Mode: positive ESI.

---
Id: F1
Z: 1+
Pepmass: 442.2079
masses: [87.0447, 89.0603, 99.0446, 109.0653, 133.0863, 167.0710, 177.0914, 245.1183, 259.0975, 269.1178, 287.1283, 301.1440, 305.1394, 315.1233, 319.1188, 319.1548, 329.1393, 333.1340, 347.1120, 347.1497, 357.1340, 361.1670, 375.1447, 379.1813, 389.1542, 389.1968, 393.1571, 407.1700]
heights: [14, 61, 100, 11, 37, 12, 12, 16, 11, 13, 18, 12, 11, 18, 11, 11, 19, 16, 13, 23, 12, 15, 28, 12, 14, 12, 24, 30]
assignment: ["C4H7O2+", "C4H9O2+", "C5H7O2+", "C7H9O+", "C6H13O3+", "C9H11O3+", "C11H13O2+", "C15H17O3+", null, null, null, "C18H21O4+", "C17H21O5+", "C18H19O5+", null, "C18H23O5+", "C19H21O5+", "C18H21O6+", null, "C19H23O6+ (C2H9NO3 lost)", "C20H21O6+ (CH11NO3 lost)", "C20H25O6+ (CH7NO3 lost)", "C20H23O7+ (CH9NO2 lost)", null, null, null, "C20H25O8+ (CH7NO lost)", "C21H27O8+ (H2O + NH3 lost)"]
Result: C21H32NO9+; most likely C21H28O9 as [M+NH4]+. No structure assigned. This scan alone may not settle the call. Observed at 4.2 min.

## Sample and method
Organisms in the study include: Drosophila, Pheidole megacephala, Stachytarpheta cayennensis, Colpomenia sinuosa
Acquired on: Q Exactive
This injection: latitude and longitude as deposited: 21.64 N, 158.06 W; material: seawater dissolved organic matter; extract: methanol (100%); method: C18 reverse phase, positive mode, Q Exactive
Dataset: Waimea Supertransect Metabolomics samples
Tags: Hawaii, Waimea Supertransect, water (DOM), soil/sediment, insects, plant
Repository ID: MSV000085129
